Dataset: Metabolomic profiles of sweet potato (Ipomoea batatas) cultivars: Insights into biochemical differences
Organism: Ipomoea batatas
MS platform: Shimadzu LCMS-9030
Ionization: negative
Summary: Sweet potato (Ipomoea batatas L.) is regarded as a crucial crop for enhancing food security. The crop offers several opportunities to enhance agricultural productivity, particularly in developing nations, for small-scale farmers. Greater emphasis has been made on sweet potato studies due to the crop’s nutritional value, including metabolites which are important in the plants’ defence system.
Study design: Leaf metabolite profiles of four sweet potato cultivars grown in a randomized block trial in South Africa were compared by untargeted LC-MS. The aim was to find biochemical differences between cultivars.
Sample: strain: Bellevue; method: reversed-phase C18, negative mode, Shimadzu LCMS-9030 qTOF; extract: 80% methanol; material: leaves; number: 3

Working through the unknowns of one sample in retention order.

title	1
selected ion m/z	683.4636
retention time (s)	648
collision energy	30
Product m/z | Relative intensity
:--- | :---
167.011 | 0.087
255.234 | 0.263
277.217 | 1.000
Likely formula C38H69O8P ([M-H]-, ion C38H68O8P-). Likely class: Glycerophospholipids. Confidence 0.98.
Ranked candidates for C38H69O8P [M-H]-: CCC=CCC=CCC=CCCCCCCCC(=O)OC(COC(=O)CCCCCCCCCCCCCCC)COP(=O)(O)OC 28% | CCC=CCC=CCC=CCCCCCCCC(=O)OCC(COP(=O)(O)OC)OC(=O)CCCCCCCCCCCCCCC (in silico) 4% | not listed 68%
Fragment ions: m/z 167.011 C4H8O5P- | m/z 277.217 C18H29O2-

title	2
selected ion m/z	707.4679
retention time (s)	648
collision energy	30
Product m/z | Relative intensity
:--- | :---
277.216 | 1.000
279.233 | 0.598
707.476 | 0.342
Likely formula C40H69O8P ([M-H]-, ion C40H68O8P-). Likely class: Glycerophospholipids. Confidence 0.98.
Ranked candidates for C40H69O8P [M-H]-: CCCCCC=CCC=CCC=CCCCCC(=O)OCC(COP(=O)(O)OC)OC(=O)CCCCCCCC=CCC=CCCCCC (in silico) 16% | not listed 84%
Fragment ions: m/z 277.216 C18H29O2- | m/z 279.233 C18H31O2-

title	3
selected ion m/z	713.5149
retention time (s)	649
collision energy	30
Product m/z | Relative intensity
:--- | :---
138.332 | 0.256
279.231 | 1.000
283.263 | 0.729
Ion formula probably C40H74O8P-. A better scan would help confirm this.

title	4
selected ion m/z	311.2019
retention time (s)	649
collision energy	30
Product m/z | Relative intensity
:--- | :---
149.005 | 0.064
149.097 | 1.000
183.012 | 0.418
Likely formula C21H28O2 ([M-H]-, ion C21H27O2-). Confidence 0.79.
Fragment ions: m/z 149.097 C10H13O-

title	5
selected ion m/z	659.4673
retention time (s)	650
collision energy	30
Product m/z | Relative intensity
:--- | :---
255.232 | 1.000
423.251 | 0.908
[M-H]- of C36H69O8P; a weak lead is CCCCCCC=CCCCCCCCC(=O)OC(COC(=O)CCCCCCCCCCCCCCC)COP(=O)(O)OC or something close to it. Confidence 0.54.
Ranked candidates for C36H69O8P [M-H]-: CCCCCCC=CCCCCCCCC(=O)OC(COC(=O)CCCCCCCCCCCCCCC)COP(=O)(O)OC 54% | not listed 46%
Fragment ions: m/z 255.232 C16H31O2- | m/z 423.251 C20H40O7P-

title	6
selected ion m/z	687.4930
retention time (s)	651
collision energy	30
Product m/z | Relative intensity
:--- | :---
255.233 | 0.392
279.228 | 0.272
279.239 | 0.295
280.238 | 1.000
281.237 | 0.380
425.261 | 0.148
Ion formula probably C38H70O8P-. The selected precursor is its M+2 isotope peak.

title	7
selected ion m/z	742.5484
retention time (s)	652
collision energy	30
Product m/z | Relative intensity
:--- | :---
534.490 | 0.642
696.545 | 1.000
The ion is C41H76NO10-. A better scan would help confirm this.

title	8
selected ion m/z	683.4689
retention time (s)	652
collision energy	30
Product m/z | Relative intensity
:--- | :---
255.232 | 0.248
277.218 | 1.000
Likely formula C38H69O8P ([M-H]-, ion C38H68O8P-). Likely class: Glycerophospholipids. Confidence 0.98.
Ranked candidates for C38H69O8P [M-H]-: CCC=CCC=CCC=CCCCCCCCC(=O)OC(COC(=O)CCCCCCCCCCCCCCC)COP(=O)(O)OC 28% | CCC=CCC=CCC=CCCCCCCCC(=O)OCC(COP(=O)(O)OC)OC(=O)CCCCCCCCCCCCCCC (in silico) 4% | not listed 68%
Fragment ions: m/z 255.232 C16H31O2- | m/z 277.218 C18H29O2-

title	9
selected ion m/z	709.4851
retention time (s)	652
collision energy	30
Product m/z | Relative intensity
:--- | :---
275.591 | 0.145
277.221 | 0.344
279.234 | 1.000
Likely formula C40H71O8P ([M-H]-, ion C40H70O8P-). Likely class: Glycerophospholipids. A better scan would help confirm this. Confidence 0.93.
Ranked candidates for C40H71O8P [M-H]-: CCC=CCC=CCC=CCCCCCCCC(=O)OC(COC(=O)CCCCCCCC=CCCCCCCCC)COP(=O)(O)OC 23% | CCC=CCC=CCC=CCCCCCCCCCC(=O)OC(COC(=O)CCCCCCCC=CCCCCCC)COP(=O)(O)OC 6% | CCCCC=CCC=CCCCCCCCC(=O)OCC(COP(=O)(O)OCC)OC(=O)CCCCCCCC=CCC=CCCCCC 6% | CCCC=CCC=CCCCCCCCC(=O)OCC(COP(=O)(O)OCCC)OC(=O)CCCCCCCC=CCC=CCCCCC 4% | not listed 61%
Fragment ions: m/z 279.234 C18H31O2-

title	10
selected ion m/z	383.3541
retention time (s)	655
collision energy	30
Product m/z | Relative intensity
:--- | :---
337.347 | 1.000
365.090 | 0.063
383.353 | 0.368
The ion is C24H47O3-. Likely class: Fatty Acyls. A better scan would help confirm this. Confidence 0.98.
Fragment ions: m/z 337.347 C23H45O- (loss of CH2O2) | m/z 383.353 C24H47O3- precursor

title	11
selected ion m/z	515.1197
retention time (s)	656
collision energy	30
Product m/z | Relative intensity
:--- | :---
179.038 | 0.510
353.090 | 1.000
The ion is C25H23O12-. A better scan would help confirm this.

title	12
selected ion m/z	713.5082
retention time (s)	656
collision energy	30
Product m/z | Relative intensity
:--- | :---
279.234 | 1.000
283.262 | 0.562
Ion formula probably C40H72O8P-. The selected precursor is its M+2 isotope peak. Confidence 0.59.

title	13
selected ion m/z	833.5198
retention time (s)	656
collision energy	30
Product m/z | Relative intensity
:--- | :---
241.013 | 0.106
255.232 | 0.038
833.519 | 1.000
Likely the lipid PI 34:2 (C43H79O13P, [M-H]-). A better scan would help confirm this. Confidence 0.75.
Fragment ions: m/z 241.013 C6H10O8P- | m/z 255.232 C16H31O2- | m/z 833.519 C43H78O13P- precursor

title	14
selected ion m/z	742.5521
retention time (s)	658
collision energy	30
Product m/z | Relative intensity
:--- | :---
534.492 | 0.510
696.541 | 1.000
The ion is C41H76NO10-. Confidence 1.00.
Fragment ions: m/z 696.541 C40H74NO8- (loss of CH2O2)

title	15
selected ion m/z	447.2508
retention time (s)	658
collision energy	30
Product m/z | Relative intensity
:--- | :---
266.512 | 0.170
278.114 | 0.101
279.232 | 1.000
Likely formula C22H41O7P ([M-H]-, ion C22H40O7P-). Likely class: Glycerophospholipids. A better scan would help confirm this. Confidence 0.90.
Ranked candidates for C22H41O7P [M-H]-: CCCCCC=CCC=CCCCCCCCC(=O)OCC(O)COP(=O)(O)OC 49% | CCCCCC=CCC=CCCCCCCCC(=O)OC(CO)COP(=O)(O)OC (in silico) 5% | not listed 46%
Fragment ions: m/z 279.232 C18H31O2-

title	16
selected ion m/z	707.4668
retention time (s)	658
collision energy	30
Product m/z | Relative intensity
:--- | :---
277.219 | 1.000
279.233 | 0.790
The ion is C38H69NaO8P-. This ion alone may not settle the call.

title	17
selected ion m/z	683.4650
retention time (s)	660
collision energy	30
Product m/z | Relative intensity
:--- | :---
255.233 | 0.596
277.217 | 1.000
Likely formula C38H69O8P ([M-H]-, ion C38H68O8P-). Likely class: Glycerophospholipids. Confidence 0.98.
Ranked candidates for C38H69O8P [M-H]-: CCCCCC=CCC=CCC=CCCCCC(=O)OC(COC(=O)CCCCCCCCCCCCCCC)COP(=O)(O)OC (in silico) 10% | CCC=CCC=CCC=CCCCCCCCC(=O)OCC(COP(=O)(O)OC)OC(=O)CCCCCCCCCCCCCCC (in silico) 7% | not listed 83%
Fragment ions: m/z 255.233 C16H31O2- | m/z 277.217 C18H29O2-

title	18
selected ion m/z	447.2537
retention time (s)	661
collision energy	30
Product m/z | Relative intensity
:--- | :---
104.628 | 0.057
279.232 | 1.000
[M-H]- of C22H41O7P; a weak lead is CCCCCC=CCC=CCCCCCCCC(=O)OCC(O)COP(=O)(O)OC or something close to it. A better scan would help confirm this. Confidence 0.51.
Ranked candidates for C22H41O7P [M-H]-: CCCCCC=CCC=CCCCCCCCC(=O)OCC(O)COP(=O)(O)OC 51% | CCCCCC=CCC=CCCCCCCCC(=O)OC(CO)COP(=O)(O)OC (in silico) 5% | not listed 44%
Fragment ions: m/z 279.232 C18H31O2-

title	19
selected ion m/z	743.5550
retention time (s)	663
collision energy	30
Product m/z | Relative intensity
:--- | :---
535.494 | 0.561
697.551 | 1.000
The ion is C41H76NO10-. The selected precursor is its M+1 isotope peak. Confidence 0.94.

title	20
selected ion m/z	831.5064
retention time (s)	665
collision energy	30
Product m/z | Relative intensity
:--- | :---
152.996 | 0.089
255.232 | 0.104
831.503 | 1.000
Likely formula C43H77O13P ([M-H]-, ion C43H76O13P-). Likely class: Glycerophospholipids. A better scan would help confirm this. Confidence 0.93.
Fragment ions: m/z 152.996 C3H6O5P- | m/z 255.232 C16H31O2- | m/z 831.503 C43H76O13P- precursor

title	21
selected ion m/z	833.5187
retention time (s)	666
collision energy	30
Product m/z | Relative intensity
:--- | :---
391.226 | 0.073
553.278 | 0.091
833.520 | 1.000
Likely the lipid PI 34:2 (C43H79O13P, [M-H]-). Confidence 0.84.
Fragment ions: m/z 553.278 C25H46O11P- | m/z 833.520 C43H78O13P- precursor

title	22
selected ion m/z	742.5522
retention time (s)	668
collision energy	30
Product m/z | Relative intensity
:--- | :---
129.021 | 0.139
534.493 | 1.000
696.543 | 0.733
The ion is C41H76NO10-. A better scan would help confirm this.

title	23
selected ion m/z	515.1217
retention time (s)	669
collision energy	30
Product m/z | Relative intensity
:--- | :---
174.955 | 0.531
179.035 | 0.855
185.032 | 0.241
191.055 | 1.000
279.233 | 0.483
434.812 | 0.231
The ion is C25H23O12-. A better scan would help confirm this.

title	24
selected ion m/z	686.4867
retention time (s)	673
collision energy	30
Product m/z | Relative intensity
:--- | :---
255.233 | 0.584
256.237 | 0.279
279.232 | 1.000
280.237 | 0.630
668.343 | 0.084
Likely the lipid PA 35:2 (C38H71O8P, [M-H]-). The selected precursor is its M+1 isotope peak. Confidence 0.88.

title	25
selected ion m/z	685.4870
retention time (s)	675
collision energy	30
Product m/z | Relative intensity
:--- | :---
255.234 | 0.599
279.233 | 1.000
Likely formula C38H71O8P ([M-H]-, ion C38H70O8P-). Confidence 0.98.
Ranked candidates for C38H71O8P [M-H]-: CCCCCC=CCC=CCCCCCCCC(=O)OC(COC(=O)CCCCCCCCCCCCCCC)COP(=O)(O)OC 30% | CCCCCC=CCC=CCCCCCCCC(=O)OCC(COP(=O)(O)OC)OC(=O)CCCCCCCCCCCCCCC (in silico) 4% | not listed 66%
Fragment ions: m/z 255.234 C16H31O2- | m/z 279.233 C18H31O2-

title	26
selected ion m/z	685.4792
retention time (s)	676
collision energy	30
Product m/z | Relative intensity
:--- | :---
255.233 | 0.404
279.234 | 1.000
The ion is C38H70O8P-. A better scan would help confirm this.

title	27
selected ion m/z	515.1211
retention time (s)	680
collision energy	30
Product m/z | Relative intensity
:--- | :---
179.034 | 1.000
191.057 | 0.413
[M-H]- of C25H24O12; probably Isochlorogenic acid A, O=C(C=Cc1ccc(O)c(O)c1)OC1CC(O)(C(=O)O)CC(OC(=O)C=Cc2ccc(O)c(O)c2)C1O or a near isomer. A better scan would help confirm this. Confidence 0.84.
Ranked candidates for C25H24O12 [M-H]-: Isochlorogenic acid A, O=C(C=Cc1ccc(O)c(O)c1)OC1CC(O)(C(=O)O)CC(OC(=O)C=Cc2ccc(O)c(O)c2)C1O 30% | Cynarin, O=C(C=Cc1ccc(O)c(O)c1)OC1CC(OC(=O)C=Cc2ccc(O)c(O)c2)(C(=O)O)CC(O)C1O 16% | 3,4-di-O-caffeoylquinic acid, O=C(C=Cc1ccc(O)c(O)c1)OC1CC(O)(C(=O)O)CC(O)C1OC(=O)C=Cc1ccc(O)c(O)c1 9% | O=C(C=Cc1ccc(O)c(O)c1)OC1CC(OC(=O)C=Cc2ccc(O)c(O)c2)C(O)C(O)(C(=O)O)C1 6% | 1,4-Dicaffeoylquinic acid, O=C(C=Cc1ccc(O)c(O)c1)OC1C(O)CC(OC(=O)C=Cc2ccc(O)c(O)c2)(C(=O)O)CC1O 5% | not listed 34%
Fragment ions: m/z 179.034 C9H7O4-

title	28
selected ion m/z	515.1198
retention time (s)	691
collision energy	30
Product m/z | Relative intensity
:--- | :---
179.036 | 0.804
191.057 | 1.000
[M-H]- of C25H24O12: Isochlorogenic acid A, O=C(C=Cc1ccc(O)c(O)c1)OC1CC(O)(C(=O)O)CC(OC(=O)C=Cc2ccc(O)c(O)c2)C1O, or an isomer much like it. Confidence 0.94.
Ranked candidates for C25H24O12 [M-H]-: Isochlorogenic acid A, O=C(C=Cc1ccc(O)c(O)c1)OC1CC(O)(C(=O)O)CC(OC(=O)C=Cc2ccc(O)c(O)c2)C1O 32% | Cynarin, O=C(C=Cc1ccc(O)c(O)c1)OC1CC(OC(=O)C=Cc2ccc(O)c(O)c2)(C(=O)O)CC(O)C1O 25% | 3,4-di-O-caffeoylquinic acid, O=C(C=Cc1ccc(O)c(O)c1)OC1CC(O)(C(=O)O)CC(O)C1OC(=O)C=Cc1ccc(O)c(O)c1 19% | O=C(C=Cc1ccc(O)c(O)c1)OC1CC(OC(=O)C=Cc2ccc(O)c(O)c2)C(O)C(O)(C(=O)O)C1 5% | 1,4-Dicaffeoylquinic acid, O=C(C=Cc1ccc(O)c(O)c1)OC1C(O)CC(OC(=O)C=Cc2ccc(O)c(O)c2)(C(=O)O)CC1O 5% | not listed 14%
Fragment ions: m/z 191.057 C7H11O6-

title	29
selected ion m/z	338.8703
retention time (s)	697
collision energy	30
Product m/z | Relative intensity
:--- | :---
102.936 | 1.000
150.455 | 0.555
Reads as inorganic or metal-containing ion. A better scan would help confirm this. Confidence 0.76.
